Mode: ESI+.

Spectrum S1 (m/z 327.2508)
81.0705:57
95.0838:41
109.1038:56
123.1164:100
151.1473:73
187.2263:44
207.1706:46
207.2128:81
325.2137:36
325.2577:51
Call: Ion formula probably C19H35O4+. A better scan would help confirm this. Retention 425 s.

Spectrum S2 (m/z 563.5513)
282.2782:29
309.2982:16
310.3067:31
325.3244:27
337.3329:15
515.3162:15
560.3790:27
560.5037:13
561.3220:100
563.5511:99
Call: Unknown. Retention 576 s.

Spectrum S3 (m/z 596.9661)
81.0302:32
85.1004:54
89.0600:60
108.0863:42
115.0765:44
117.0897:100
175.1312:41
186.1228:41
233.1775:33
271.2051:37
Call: Low-mass fragments fit 89.0600 C4H9O2+, 85.1004 C6H13+. Retention 568 s.

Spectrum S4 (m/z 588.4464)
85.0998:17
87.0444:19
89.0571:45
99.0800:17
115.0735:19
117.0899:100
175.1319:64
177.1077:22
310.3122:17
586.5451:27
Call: Ion formula probably C32H62NO8+. Retention 567 s.

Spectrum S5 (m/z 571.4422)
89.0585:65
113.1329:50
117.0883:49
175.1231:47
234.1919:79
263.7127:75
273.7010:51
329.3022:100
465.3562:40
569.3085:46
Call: Low-mass fragments fit 113.1329 C8H17+, 89.0585 C4H9O2+. Retention 601 s.

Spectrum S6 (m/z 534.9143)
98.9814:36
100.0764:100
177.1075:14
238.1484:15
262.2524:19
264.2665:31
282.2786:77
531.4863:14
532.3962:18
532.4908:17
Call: Low-mass fragments fit 100.0764 C5H10NO+. Retention 569 s.

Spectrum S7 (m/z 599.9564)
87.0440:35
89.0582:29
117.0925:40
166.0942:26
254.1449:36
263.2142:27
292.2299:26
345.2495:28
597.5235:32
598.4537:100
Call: Low-mass fragments fit 87.0440 C4H7O2+. Retention 608 s.

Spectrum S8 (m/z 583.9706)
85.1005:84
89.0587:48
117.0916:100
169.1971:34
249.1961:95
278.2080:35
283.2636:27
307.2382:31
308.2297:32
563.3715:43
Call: Low-mass fragments fit 117.0916 C6H13O2+, 89.0587 C4H9O2+, 85.1005 C6H13+. Retention 574 s.

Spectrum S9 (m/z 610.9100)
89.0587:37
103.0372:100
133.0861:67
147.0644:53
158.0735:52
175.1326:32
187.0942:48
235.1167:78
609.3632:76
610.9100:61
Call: Low-mass fragments fit 133.0861 C6H13O3+, 89.0587 C4H9O2+. Retention 389 s.

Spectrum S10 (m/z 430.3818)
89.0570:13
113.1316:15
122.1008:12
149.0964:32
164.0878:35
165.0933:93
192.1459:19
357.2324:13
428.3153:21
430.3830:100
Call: Low-mass fragments fit 149.0964 C10H13O+, 113.1316 C8H17+. Retention 496 s.

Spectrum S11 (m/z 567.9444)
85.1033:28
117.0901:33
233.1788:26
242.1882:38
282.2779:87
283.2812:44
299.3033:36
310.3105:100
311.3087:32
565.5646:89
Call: No confident match or formula. Retention 558 s.

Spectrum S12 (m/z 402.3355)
121.0644:74 (C8H9O+)
122.0700:9
138.0928:15
147.0707:11
171.1369:15 (C10H19O2+)
283.2634:16 (C18H35O2+)
358.3120:10 (C24H40NO+ (loss of C2H4O))
382.3723:12
400.3749:12
402.3358:100 (C26H44NO2+ (precursor))
Call: Likely formula C26H43NO2 ([M+H]+, ion C26H44NO2+). Retention 446 s.

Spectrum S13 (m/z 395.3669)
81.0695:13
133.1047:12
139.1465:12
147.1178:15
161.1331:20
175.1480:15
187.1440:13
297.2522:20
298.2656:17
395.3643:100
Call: Ion formula probably C29H47+. A better scan would help confirm this. Retention 471 s.

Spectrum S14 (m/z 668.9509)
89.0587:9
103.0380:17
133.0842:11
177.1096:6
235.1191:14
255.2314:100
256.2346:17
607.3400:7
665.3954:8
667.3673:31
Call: Low-mass fragments fit 103.0380 C4H7O3+, 89.0587 C4H9O2+. Retention 415 s.

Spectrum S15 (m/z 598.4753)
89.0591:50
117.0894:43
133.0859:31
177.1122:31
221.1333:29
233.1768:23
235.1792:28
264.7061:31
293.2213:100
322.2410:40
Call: Low-mass fragments fit 133.0859 C6H13O3+, 89.0591 C4H9O2+. Retention 555 s.

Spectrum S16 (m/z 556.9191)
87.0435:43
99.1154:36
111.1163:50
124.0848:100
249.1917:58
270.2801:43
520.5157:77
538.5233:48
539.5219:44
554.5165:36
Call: Low-mass fragments fit 111.1163 C8H15+, 87.0435 C4H7O2+. Retention 563 s.

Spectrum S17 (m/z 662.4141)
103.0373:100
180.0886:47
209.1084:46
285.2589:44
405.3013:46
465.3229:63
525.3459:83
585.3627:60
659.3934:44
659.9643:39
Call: Unknown. Retention 400 s.

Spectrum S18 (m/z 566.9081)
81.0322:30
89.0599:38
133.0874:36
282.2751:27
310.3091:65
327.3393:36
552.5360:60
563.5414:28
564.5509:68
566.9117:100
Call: Low-mass fragments fit 89.0599 C4H9O2+. Retention 579 s.

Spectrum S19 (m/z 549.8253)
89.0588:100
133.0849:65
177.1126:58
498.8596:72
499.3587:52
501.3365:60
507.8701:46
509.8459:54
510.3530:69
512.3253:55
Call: Low-mass fragments fit 89.0588 C4H9O2+. Retention 359 s.

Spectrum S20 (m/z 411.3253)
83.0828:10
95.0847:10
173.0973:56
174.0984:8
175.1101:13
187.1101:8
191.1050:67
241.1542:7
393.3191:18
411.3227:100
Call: Composition C28H43O2+; not identified further. Retention 444 s.

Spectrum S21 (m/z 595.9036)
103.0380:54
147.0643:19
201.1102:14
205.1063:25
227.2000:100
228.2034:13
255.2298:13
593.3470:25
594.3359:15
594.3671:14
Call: Low-mass fragments fit 103.0380 C4H7O3+. Retention 403 s.

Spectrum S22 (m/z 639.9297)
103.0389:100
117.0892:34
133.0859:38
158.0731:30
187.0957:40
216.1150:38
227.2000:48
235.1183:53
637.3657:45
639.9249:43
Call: Low-mass fragments fit 133.0859 C6H13O3+, 103.0389 C4H7O3+. Retention 403 s.

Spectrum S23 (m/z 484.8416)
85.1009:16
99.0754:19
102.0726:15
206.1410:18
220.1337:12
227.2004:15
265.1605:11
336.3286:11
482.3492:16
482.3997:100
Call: Low-mass fragments fit 85.1009 C6H13+. Retention 450 s.

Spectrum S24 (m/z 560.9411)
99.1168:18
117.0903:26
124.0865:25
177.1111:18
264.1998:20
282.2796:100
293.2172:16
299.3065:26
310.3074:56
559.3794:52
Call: Low-mass fragments fit 99.1168 C7H15+. Retention 544 s.

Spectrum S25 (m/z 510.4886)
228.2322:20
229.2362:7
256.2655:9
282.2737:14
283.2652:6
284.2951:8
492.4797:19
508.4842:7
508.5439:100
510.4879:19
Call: Ion formula probably C32H64NO3+. Retention 528 s.

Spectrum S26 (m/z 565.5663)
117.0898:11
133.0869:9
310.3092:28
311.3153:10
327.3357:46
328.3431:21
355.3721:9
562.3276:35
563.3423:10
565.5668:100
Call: Likely formula C36H72N2O2 ([M+H]+, ion C36H73N2O2+). Retention 615 s.

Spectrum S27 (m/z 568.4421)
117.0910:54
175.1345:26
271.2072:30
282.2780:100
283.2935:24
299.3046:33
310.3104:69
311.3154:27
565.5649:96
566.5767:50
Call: Not annotated. Retention 556 s.

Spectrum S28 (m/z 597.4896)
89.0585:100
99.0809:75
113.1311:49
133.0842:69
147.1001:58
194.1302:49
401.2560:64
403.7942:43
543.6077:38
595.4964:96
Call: Low-mass fragments fit 99.0809 C6H11O+. Retention 615 s.

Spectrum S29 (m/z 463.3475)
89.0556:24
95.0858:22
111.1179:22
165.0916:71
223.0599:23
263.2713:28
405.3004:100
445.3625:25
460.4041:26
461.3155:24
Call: Low-mass fragments fit 165.0916 C10H13O2+, 95.0858 C7H11+. Retention 469 s.

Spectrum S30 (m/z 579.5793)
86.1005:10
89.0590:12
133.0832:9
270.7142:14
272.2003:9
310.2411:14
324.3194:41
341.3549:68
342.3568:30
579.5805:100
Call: Low-mass fragments fit 89.0590 C4H9O2+. Retention 626 s.

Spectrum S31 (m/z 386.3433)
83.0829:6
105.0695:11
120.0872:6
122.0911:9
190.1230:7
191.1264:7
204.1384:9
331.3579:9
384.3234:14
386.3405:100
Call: Ion formula probably C26H44NO+. A better scan would help confirm this. Retention 487 s.

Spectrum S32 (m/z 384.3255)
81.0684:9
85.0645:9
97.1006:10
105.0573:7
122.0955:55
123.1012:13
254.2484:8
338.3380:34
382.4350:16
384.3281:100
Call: Probably FA 18:2 amide of phenethylamine, C26H41NO, as [M+H]+. Retention 465 s.

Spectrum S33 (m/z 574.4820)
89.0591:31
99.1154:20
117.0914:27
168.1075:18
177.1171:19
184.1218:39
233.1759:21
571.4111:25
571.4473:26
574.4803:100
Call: Ion formula probably C36H64NO4+. Another ion of the same compound would help confirm this. Retention 536 s.

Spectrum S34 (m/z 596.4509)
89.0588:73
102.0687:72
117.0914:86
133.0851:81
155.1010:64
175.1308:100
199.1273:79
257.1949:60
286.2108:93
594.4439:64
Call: Low-mass fragments fit 117.0914 C6H13O2+, 89.0588 C4H9O2+. Retention 536 s.

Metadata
Species: Homo sapiens
Mass spectrometer: maXis
Study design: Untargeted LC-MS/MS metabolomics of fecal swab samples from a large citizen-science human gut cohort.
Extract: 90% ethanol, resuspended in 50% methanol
Material: feces
Data set: AmericanGut3K dataset
